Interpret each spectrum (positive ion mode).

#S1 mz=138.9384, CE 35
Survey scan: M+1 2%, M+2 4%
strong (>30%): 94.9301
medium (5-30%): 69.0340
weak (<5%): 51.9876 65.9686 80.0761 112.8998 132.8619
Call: Reads as inorganic or metal-containing ion. It comes off at 7.1 min.

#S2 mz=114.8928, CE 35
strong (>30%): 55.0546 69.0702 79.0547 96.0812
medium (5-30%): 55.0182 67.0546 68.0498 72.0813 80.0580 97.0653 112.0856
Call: No annotation. The spectrum may be mixed. It comes off at 7.0 min.

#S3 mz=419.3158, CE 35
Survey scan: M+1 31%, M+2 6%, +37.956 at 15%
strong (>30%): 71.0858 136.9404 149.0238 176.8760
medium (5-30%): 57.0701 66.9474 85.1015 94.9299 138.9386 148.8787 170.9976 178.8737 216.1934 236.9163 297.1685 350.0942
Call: Likely formula C26H42O4 ([M+H]+, ion C26H43O4+). Much of the strong signal is not assigned to this ion. It comes off at 7.1 min.

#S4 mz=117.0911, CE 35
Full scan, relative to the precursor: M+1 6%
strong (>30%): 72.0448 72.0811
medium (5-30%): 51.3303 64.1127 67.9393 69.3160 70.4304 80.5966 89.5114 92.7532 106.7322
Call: Likely formula C6H12O2 ([M+H]+, ion C6H13O2+). Much of the strong signal is not assigned to this ion. It comes off at 7.1 min.

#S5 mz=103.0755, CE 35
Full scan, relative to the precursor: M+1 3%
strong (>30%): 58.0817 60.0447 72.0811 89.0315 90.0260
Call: Likely formula C5H10O2 ([M+H]+, ion C5H11O2+). Much of the strong signal is not assigned to this ion. It comes off at 7.1 min.

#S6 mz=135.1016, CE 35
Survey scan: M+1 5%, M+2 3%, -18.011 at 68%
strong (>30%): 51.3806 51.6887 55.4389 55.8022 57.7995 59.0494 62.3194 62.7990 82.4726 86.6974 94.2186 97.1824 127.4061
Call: The ion is C6H15O3+. A better scan would help confirm this. Much of the strong signal is not assigned to this ion. It comes off at 7.0 min.

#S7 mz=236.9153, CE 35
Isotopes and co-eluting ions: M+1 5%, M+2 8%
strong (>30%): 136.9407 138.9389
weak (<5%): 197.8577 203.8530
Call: Ion formula probably C3H4NaO5P2S+. A better scan would help confirm this. It comes off at 7.1 min.

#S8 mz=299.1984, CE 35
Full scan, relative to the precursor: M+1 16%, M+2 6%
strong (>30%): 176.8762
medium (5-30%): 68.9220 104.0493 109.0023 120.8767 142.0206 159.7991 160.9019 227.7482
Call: The ion is C15H32KO3+. This ion alone may not settle the call. Much of the strong signal is not assigned to this ion. It comes off at 7.1 min.

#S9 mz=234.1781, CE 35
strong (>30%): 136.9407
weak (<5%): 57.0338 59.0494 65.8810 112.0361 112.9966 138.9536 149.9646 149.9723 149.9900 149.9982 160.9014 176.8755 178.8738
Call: Ion formula probably C12H25O4+. The selected precursor is its M+1 isotope peak. The spectrum may be mixed. It comes off at 7.1 min.

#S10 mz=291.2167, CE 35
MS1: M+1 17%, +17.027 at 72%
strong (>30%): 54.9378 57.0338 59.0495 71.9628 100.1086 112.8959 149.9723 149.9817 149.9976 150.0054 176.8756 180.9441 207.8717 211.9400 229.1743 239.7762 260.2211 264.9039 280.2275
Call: Ion formula probably C15H31O5+. A better scan would help confirm this. Much of the strong signal is not assigned to this ion. It comes off at 7.0 min.

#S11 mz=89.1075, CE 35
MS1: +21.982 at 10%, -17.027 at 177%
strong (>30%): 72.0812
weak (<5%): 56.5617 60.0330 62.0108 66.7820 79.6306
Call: Likely formula C4H12N2 ([M+H]+, ion C4H13N2+). It comes off at 7.1 min.
Annotated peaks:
  72.0812 C4H10N+
Structure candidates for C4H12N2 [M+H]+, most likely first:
  Putrescine, NCCCCN, p=0.08
  1,1-Dimethylethylenediamine, CN(C)CCN, p=0.05
  N-Ethylethylenediamine, CCNCCN, p=0.04
  N'-methylpropane-1,3-diamine, CNCCCN, p=0.04
  none of these, p=0.79

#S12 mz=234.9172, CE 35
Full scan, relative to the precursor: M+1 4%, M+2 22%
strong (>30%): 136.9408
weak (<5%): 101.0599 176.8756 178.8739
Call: Reads as inorganic or metal-containing ion. A better scan would help confirm this. It comes off at 7.1 min.

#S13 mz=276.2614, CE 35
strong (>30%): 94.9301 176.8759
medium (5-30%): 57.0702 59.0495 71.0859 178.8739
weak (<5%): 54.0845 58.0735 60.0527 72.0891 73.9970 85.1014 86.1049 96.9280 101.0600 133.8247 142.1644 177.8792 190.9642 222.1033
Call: The ion is C16H35O3+. The selected precursor is its M+1 isotope peak. The spectrum may be mixed. It comes off at 7.1 min.

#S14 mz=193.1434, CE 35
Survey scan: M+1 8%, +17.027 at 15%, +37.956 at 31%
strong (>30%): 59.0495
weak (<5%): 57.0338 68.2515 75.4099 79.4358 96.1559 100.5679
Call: Likely formula C9H20O4 ([M+H]+, ion C9H21O4+). Class: Organooxygen compounds. It comes off at 7.0 min.
Annotated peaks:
  57.0338 C3H5O+
  59.0495 C3H7O+
Structure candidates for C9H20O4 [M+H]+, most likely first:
  2-[2-(2-hydroxypropoxy)propoxy]propan-1-ol, CC(O)COC(C)COC(C)CO, p=0.19
  1-[2-(2-hydroxypropoxy)propoxy]propan-2-ol, CC(O)COCC(C)OCC(C)O, p=0.10
  3-[3-(3-hydroxypropoxy)propoxy]propan-1-ol, OCCCOCCCOCCCO, p=0.07
  none of these, p=0.64

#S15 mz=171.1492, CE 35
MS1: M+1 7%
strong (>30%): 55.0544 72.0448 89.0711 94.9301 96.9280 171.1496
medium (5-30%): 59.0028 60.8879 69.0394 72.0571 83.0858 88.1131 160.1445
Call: [M+H]+ of C9H18N2O; best candidate, uncertain: 3-Cyclohexyl-1,1-dimethylurea, CN(C)C(=O)NC1CCCCC1. It comes off at 7.1 min.
Annotated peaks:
  55.0544 C4H7+
  72.0448 C3H6NO+
  83.0858 C6H11+
  88.1131 C5H14N+
  89.0711 C3H9N2O+
  171.1496 C9H19N2O+ precursor
Structure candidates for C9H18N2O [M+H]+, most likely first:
  3-Cyclohexyl-1,1-dimethylurea, CN(C)C(=O)NC1CCCCC1, p=0.57
  N,N,4,4,6-pentamethyl-5,6-dihydro-1,3-oxazin-2-amine, CC1CC(C)(C)N=C(N(C)C)O1, p=0.05
  none of these, p=0.38

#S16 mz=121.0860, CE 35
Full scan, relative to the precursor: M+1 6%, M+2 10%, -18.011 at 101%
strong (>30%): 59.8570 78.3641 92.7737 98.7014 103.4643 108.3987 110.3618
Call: The ion is C5H13O3+. A better scan would help confirm this. Much of the strong signal is not assigned to this ion. It comes off at 7.1 min.

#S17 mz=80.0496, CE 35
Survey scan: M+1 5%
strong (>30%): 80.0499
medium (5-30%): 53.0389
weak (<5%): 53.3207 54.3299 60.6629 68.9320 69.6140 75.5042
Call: The ion is C5H6N+. A better scan would help confirm this. It comes off at 7.1 min.
Annotated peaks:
  53.0389 C4H5+
  80.0499 C5H6N+ precursor

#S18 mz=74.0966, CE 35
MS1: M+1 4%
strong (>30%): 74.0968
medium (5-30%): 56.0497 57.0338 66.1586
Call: The ion is C4H12N+. It comes off at 7.1 min.

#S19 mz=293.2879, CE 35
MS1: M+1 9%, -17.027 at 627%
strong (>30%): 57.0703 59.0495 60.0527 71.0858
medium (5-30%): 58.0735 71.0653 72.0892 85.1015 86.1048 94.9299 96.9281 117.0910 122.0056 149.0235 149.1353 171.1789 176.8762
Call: Likely formula C16H34O3 ([M+NH4]+, ion C16H38NO3+). The selected precursor is its M+1 isotope peak. It comes off at 7.1 min.

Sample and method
Organism: Vibrio cholerae
MS platform: Thermo Fusion Orbitrap
Study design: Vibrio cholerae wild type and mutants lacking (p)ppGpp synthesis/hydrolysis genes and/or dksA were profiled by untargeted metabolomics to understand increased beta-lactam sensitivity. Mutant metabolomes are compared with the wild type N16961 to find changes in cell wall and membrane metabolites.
Material: bacterial cells
Strain: N16961 background
Method: hilic pos
Project: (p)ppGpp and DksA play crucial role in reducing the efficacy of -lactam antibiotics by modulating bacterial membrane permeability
